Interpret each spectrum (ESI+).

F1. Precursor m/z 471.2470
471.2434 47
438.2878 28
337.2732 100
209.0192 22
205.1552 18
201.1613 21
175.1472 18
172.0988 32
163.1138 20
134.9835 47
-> Tentatively CCCCCC=CCC=CCCCCCCCC(=O)OCC(O)COP(=O)(O)OC or a related isomer (C22H41O7P, [M+Na]+). Class: Glycerophospholipids. This ion alone may not settle the call. (p = 0.52). tR 411 s.
Assigned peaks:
471.2434 = precursor
209.0192 = C4H11NaO6P+
205.1552 = C12H22NaO+
134.9835 = C3H4O4P+

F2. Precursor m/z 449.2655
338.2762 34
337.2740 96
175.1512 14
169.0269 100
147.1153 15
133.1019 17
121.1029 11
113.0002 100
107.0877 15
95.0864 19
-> Likely formula C22H41O7P ([M+H]+, ion C22H42O7P+). Class: Glycerophospholipids. (p = 0.88). tR 418 s.
Assigned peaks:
337.2740 = C21H37O3+
169.0269 = C4H10O5P+
133.1019 = C10H13+
113.0002 = CH6O4P+
95.0864 = C7H11+
Chance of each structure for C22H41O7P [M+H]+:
CCCCCC=CCC=CCCCCCCCC(=O)OCC(O)COP(=O)(O)OC, p=48%
CCCCCC=CCC=CCCCCCCCC(=O)OC(CO)COP(=O)(O)OC (in silico), p=5%
not listed, p=47%

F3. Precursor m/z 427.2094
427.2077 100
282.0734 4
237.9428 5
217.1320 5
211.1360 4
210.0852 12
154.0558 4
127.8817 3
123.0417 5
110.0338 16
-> Tentative composition C23H32NaO6+. This ion alone may not settle the call. tR 419 s.

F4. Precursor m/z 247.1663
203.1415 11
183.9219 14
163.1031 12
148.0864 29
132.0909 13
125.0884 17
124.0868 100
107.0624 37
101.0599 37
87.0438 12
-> Tentative composition C12H19N6+. This spectrum alone may not be enough to confirm it. Much of the strong signal is not assigned to this ion. tR 420 s.

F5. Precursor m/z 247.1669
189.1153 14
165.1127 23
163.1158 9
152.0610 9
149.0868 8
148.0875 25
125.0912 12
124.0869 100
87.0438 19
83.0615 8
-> Tentative composition C12H19N6+. This spectrum alone may not be enough to confirm it. (p = 0.81). tR 422 s.
Assigned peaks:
189.1153 = C10H13N4+ (C2H6N2 lost)
165.1127 = C8H13N4+ (C4H6N2 lost)
148.0875 = C8H10N3+ (C4H9N3 lost)
124.0869 = C6H10N3+
83.0615 = C4H7N2+

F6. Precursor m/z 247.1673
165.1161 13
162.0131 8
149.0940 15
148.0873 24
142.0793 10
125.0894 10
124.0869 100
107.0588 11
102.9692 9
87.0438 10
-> Tentative composition C12H19N6+. This scan alone may not settle the call. (p = 0.64). tR 454 s.
Assigned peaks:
148.0873 = C8H10N3+ (C4H9N3 lost)
124.0869 = C6H10N3+

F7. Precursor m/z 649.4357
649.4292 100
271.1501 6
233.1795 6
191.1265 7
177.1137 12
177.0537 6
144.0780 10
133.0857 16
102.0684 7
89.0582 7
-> Tentative composition C37H61O9+. This scan alone may not settle the call. tR 470 s.

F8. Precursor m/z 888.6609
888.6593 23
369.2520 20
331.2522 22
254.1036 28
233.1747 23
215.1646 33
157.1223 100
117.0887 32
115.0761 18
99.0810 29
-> No confident match or formula. tR 484 s.

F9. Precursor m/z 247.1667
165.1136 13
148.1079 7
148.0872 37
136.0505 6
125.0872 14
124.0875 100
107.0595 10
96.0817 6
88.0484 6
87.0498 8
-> Tentative composition C12H19N6+. This scan alone may not settle the call. (p = 0.73). tR 484 s.
Assigned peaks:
165.1136 = C8H13N4+ (C4H6N2 lost)
148.0872 = C8H10N3+ (C4H9N3 lost)
124.0875 = C6H10N3+
107.0595 = C6H7N2+
96.0817 = C6H10N+

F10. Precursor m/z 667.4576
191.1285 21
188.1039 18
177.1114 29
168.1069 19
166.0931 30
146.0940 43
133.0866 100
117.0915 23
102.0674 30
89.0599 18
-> Fragments with one fitting formula: 89.0599 C4H9O2+. Often a marker: 89.0599 (polyethylene glycol unit); isomers are possible. tR 486 s.

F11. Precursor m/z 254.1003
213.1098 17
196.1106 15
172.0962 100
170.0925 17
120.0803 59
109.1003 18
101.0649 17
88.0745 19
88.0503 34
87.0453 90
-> Fragments with one fitting formula: 88.0745 C4H10NO+, 87.0453 C4H7O2+. Candidate ion formulas, none certain: C12H16NO5+ 0.21. tR 494 s.

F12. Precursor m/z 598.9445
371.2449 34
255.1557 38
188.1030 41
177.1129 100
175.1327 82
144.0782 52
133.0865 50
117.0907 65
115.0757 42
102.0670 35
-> No confident match or formula. tR 494 s.

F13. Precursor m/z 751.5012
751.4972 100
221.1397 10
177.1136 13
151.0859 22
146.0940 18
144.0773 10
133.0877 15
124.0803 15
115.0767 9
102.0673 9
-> Fragments with one fitting formula: 115.0767 C6H11O2+. tR 495 s.

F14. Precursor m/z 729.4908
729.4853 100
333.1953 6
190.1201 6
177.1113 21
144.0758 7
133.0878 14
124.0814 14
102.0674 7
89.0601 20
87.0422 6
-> Fragments with one fitting formula: 144.0758 C5H10N3O2+, 89.0601 C4H9O2+. Often a marker: 89.0601 (polyethylene glycol unit); isomers are possible. tR 496 s.

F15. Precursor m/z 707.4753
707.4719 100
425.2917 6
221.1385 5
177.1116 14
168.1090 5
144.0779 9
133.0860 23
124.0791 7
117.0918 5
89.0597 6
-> Fragments with one fitting formula: 89.0597 C4H9O2+. Often a marker: 89.0597 (polyethylene glycol unit); isomers are possible. tR 500 s.

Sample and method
Species: Bacillus pumilus with Zea mays
Mass spectrometer: maXis
Study design: Bacillus subtilis and Bacillus pumilus were inoculated with maize seed coat in soil and agar, and the rhizosphere was extracted with 80% methanol. The design compares inoculated samples with an LB-only control and soil-and-agar background.
Preparation in this study: Rhizosphere extracted with 80% methanol; maXis QTOF, C18 column, positive mode, 5 µL injection.
Run details: extract: 80% methanol; material: maize rhizosphere; treatment: Bacillus pumilus inoculation; method: C18 column, positive mode, maXis
Title: 2015 10 05 BacilliInteractions
Tags: Bacillus Interaction Rhizosphere, Maize
